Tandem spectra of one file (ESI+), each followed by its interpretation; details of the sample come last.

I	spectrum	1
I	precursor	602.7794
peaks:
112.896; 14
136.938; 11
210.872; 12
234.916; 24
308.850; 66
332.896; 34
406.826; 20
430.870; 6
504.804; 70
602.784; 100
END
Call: Likely inorganic or metal-containing ion. Observed at 0.4 min.

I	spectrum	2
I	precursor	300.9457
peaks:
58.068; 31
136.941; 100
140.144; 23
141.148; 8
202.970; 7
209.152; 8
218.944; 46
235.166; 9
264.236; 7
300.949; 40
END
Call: Likely salt cluster ion: C4H9O8PNa2K+. Observed at 0.5 min.

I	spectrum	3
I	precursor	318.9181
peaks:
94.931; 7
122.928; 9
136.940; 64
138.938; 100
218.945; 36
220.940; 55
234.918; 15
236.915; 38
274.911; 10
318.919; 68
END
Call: Likely inorganic or metal-containing ion. Observed at 0.5 min.

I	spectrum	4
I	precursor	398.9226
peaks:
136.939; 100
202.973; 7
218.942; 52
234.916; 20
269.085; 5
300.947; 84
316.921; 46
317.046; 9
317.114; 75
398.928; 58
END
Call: Likely inorganic or metal-containing ion. Observed at 0.5 min.

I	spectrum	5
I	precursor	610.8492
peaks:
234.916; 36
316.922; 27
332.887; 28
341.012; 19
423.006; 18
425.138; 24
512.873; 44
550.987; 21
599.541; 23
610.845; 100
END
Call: Likely inorganic or metal-containing ion. This scan alone may not settle the call. Observed at 0.5 min.

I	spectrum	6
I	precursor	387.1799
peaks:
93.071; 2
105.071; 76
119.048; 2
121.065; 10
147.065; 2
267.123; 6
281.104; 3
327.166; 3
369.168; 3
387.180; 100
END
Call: Likely formula C22H26O6 ([M+H]+, ion C22H27O6+). Observed at 0.5 min.
Peak assignments: 387.180: C22H27O6+ precursor; 369.168: C22H25O5+; 281.104: C14H17O6+; 267.123: C14H19O5+; 121.065: C8H9O+; 105.071: C8H9+
Structure candidates for C22H26O6 [M+H]+, most likely first: Cc1ccc(C2OC3COC(c4ccc(C)cc4)OC3C(C(O)CO)O2)cc1, p=0.51; Cc1ccc(C2OCC(C3OC(c4ccc(C)cc4)OC3C(O)CO)O2)cc1, p=0.05; Cc1ccc(C2OCC(C(O)C(O)C3COC(c4ccc(C)cc4)O3)O2)cc1, p=0.04; other, p=0.40

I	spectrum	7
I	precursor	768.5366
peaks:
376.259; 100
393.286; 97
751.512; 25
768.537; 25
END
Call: Tentatively CC(C)(C)C(=O)Nc1cc(NC(=O)C(C)(C)C)cc(NC(=O)C(C)(C)C)c1 (C21H33N3O3, [2M+NH4]+). Class: Benzene and substituted derivatives. This ion alone may not settle the call. Observed at 0.6 min.
Peak assignments: 768.537: C42H70N7O6+ precursor; 751.512: C42H67N6O6+; 393.286: C21H37N4O3+

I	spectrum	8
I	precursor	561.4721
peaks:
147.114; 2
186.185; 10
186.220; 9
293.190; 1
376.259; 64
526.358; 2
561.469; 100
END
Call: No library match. Candidate ion formulas, none certain: C33H61N4O3+ (score 0.11, explains 65%). Observed at 0.7 min.

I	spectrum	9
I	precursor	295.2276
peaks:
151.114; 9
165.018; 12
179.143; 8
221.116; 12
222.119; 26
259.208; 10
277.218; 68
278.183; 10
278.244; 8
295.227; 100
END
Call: Best ion formula, uncertain: C18H31O3+. Observed at 0.8 min.
Peak assignments: 295.227: C18H31O3+ precursor; 277.218: C18H29O2+; 259.208: C18H27O+; 179.143: C12H19O+

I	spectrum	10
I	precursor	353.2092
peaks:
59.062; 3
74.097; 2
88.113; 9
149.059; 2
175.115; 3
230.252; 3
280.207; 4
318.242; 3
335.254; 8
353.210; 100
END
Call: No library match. No formula scored well. By mass alone: 88.113 C5H14N+, 74.097 C4H12N+. Observed at 0.8 min.

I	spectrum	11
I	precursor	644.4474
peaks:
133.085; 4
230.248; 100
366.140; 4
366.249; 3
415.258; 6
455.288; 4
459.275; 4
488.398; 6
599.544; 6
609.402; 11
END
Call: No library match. Candidate ion formulas, none certain: C38H62NO7+ (score 0.15, explains 71%). Observed at 0.8 min.

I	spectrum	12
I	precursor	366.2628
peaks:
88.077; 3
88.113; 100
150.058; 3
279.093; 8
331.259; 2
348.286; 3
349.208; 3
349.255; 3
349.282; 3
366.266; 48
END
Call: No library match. Candidate ion formulas, none certain: C21H36NO4+ (score 0.33, explains 33%). By mass alone: 88.113 C5H14N+. Observed at 0.9 min.

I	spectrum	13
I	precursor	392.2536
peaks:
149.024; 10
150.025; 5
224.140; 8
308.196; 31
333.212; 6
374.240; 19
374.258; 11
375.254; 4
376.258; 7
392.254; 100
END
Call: Likely formula C21H33N3O4 ([M+H]+, ion C21H34N3O4+). Observed at 0.9 min.

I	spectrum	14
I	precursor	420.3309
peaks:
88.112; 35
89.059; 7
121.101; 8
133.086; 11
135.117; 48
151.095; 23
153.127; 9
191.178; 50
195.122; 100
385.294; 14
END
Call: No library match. No formula scored well. Mass differences fit H2O + NH3 to 385.294. By mass alone: 135.117 C10H15+, 121.101 C9H13+, 89.059 C4H9O2+, 88.112 C5H14N+. Observed at 0.9 min.

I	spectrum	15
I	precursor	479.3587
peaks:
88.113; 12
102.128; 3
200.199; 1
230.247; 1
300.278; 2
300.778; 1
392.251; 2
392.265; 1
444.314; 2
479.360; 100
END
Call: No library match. Candidate ion formulas, none certain: C26H47N4O4+ (score 0.32, explains 62%). By mass alone: 102.128 C6H16N+, 88.113 C5H14N+. Observed at 0.9 min.

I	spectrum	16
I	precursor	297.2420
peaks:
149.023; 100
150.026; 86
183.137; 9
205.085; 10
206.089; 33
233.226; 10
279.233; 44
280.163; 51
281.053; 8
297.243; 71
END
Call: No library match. No formula scored well. Mass differences fit H2O to 279.233. Observed at 0.9 min.

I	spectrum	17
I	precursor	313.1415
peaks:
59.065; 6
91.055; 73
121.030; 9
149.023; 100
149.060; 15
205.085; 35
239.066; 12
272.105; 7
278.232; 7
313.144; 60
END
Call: Likely Benzyl butyl phthalate, CCCCOC(=O)c1ccccc1C(=O)OCc1ccccc1 or a close isomer (C19H20O4, [M+H]+). Class: Benzene and substituted derivatives. Observed at 0.9 min.
Peak assignments: 313.144: C19H21O4+ precursor; 205.085: C12H13O3+; 149.060: C9H9O2+; 149.023: C8H5O3+; 121.030: C7H5O2+; 91.055: C7H7+
Structure candidates for C19H20O4 [M+H]+, most likely first: Benzyl butyl phthalate, CCCCOC(=O)c1ccccc1C(=O)OCc1ccccc1, p=0.43; other, p=0.57

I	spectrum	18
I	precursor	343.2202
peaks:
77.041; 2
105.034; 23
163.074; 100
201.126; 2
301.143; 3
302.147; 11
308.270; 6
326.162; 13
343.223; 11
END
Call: [M+Na]+ of C20H32O3, probably Grindelic acid, CC1=CCC2C(C)(C)CCCC2(C)C12CCC(C)(CC(=O)O)O2. This scan alone may not settle the call. Observed at 0.9 min.
Peak assignments: 343.223: C20H32NaO3+ precursor; 105.034: C7H5O+
Structure candidates for C20H32O3 [M+Na]+, most likely first: Grindelic acid, CC1=CCC2C(C)(C)CCCC2(C)C12CCC(C)(CC(=O)O)O2, p=0.77; other, p=0.23

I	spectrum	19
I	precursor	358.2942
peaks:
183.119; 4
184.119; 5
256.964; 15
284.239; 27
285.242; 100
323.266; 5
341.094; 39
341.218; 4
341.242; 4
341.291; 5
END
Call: Best ion formula, uncertain: C20H40NO4+. Observed at 0.9 min.
Peak assignments: 285.242: C17H33O3+

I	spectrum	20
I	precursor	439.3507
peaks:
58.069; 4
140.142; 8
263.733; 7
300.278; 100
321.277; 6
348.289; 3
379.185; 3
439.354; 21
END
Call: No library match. Candidate ion formulas, none certain: C25H47N2O4+ (score 0.46, explains 63%). Observed at 0.9 min.

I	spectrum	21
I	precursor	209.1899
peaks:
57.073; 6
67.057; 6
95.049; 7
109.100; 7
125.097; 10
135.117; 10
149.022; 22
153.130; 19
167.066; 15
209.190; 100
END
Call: Best ion formula, uncertain: C14H25O+. Observed at 0.9 min.

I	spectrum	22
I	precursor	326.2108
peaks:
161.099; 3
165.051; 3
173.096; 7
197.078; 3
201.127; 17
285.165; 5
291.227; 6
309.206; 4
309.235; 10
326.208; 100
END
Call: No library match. No formula scored well. Observed at 0.9 min.

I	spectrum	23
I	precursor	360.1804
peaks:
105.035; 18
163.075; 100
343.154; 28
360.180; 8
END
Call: Tentatively Di(propylene glycol) dibenzoate, CC(COCC(C)OC(=O)c1ccccc1)OC(=O)c1ccccc1 or a related isomer (C20H22O5, [M+NH4]+). Observed at 0.9 min.
Peak assignments: 360.180: C20H26NO5+ precursor; 343.154: C20H23O5+; 163.075: C10H11O2+; 105.035: C7H5O+
Structure candidates for C20H22O5 [M+NH4]+, most likely first: Di(propylene glycol) dibenzoate, CC(COCC(C)OC(=O)c1ccccc1)OC(=O)c1ccccc1, p=0.40; 3-(3-benzoyloxypropoxy)propyl benzoate, O=C(OCCCOCCCOC(=O)c1ccccc1)c1ccccc1, p=0.08; 2-(2-benzoyloxypropoxy)propyl benzoate, CC(COC(=O)c1ccccc1)OCC(C)OC(=O)c1ccccc1, p=0.04; 2-(1-benzoyloxypropan-2-yloxy)propyl benzoate, CC(COC(=O)c1ccccc1)OC(C)COC(=O)c1ccccc1, p=0.03; other, p=0.45

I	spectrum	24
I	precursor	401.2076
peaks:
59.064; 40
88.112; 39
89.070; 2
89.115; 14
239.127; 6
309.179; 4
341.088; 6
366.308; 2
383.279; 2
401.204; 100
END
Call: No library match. No formula scored well. By mass alone: 89.070 C3H9N2O+, 88.112 C5H14N+. Observed at 1.0 min.

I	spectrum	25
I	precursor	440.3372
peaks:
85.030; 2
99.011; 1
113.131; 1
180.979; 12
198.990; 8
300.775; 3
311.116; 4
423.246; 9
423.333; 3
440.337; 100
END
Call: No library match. No formula scored well. Observed at 1.0 min.

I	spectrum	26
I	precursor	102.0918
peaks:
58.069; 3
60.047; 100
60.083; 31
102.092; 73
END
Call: Best ion formula, uncertain: C5H12NO+. Observed at 1.0 min.

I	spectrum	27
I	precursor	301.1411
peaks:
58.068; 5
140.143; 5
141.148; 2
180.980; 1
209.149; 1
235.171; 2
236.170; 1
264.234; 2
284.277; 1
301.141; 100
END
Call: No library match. No formula scored well. By mass alone: 140.143 C9H18N+. Observed at 1.0 min.

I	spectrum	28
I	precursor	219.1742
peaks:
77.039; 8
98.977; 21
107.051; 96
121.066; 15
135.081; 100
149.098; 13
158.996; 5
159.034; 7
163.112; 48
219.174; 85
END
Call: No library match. No formula scored well. Mass differences fit C4H8 to 163.112. By mass alone: 121.066 C8H9O+, 77.039 C6H5+. Observed at 1.1 min.

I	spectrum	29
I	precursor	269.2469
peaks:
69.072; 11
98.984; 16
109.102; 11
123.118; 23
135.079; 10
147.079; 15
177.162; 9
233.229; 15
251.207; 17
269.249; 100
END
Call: Best ion formula, uncertain: C17H33O2+. Observed at 1.1 min.

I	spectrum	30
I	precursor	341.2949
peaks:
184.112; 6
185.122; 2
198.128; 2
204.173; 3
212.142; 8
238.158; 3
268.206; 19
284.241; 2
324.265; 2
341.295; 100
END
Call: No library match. Candidate ion formulas, none certain: C23H37N2+ (score 0.89, explains 44%). If right, neutral C23H36N2, [M+H]+. If C23H37N2+: peaks explained: 268.206 C19H26N+, 212.142 C15H18N+, 198.128 C14H16N+, 184.112 C13H14N+. Observed at 1.1 min.

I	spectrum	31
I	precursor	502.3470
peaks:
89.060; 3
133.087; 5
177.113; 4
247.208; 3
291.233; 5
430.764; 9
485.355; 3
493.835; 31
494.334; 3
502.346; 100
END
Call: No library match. No formula scored well. By mass alone: 89.060 C4H9O2+. Observed at 1.1 min.

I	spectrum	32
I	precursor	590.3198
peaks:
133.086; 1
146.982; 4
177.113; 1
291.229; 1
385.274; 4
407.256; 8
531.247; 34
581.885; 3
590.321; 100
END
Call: Tentatively the lipid LPC 22:6 (C30H50NO7P, [M+Na]+). Observed at 1.1 min.
Peak assignments: 590.321: C30H50NNaO7P+ precursor; 531.247: C27H41NaO7P+; 146.982: C2H5NaO4P+

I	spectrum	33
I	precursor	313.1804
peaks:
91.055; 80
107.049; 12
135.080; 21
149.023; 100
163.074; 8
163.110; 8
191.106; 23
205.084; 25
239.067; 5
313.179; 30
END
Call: Likely formula C20H24O3 ([M+H]+, ion C20H25O3+). Observed at 1.1 min.
Peak assignments: 313.179: C20H25O3+ precursor; 191.106: C12H15O2+; 149.023: C8H5O3+; 135.080: C9H11O+; 107.049: C7H7O+; 91.055: C7H7+

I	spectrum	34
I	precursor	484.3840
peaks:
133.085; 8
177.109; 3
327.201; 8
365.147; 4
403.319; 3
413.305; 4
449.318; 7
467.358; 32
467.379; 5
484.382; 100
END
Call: Tentatively CCCCCCCCCCOCCOCCOCCOCCOCCOCCOCCO or a related isomer (C24H50O8, [M+NH4]+). This scan alone may not settle the call. Observed at 1.2 min.
Peak assignments: 484.382: C24H54NO8+ precursor; 467.358: C24H51O8+; 327.201: C14H31O8+; 133.085: C6H13O3+
Structure candidates for C24H50O8 [M+NH4]+, most likely first: CCCCCCCCCCOCCOCCOCCOCCOCCOCCOCCO, p=0.53; CC(C)CCCCCCCOCCOCCOCCOCCOCCOCCOCCO, p=0.06; other, p=0.41

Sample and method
Species: Mus musculus
Run details: strain: C57BL/6; time: 16 weeks of age; material: dorsal root ganglia; treatment: high-fat diet plus streptozotocin
Data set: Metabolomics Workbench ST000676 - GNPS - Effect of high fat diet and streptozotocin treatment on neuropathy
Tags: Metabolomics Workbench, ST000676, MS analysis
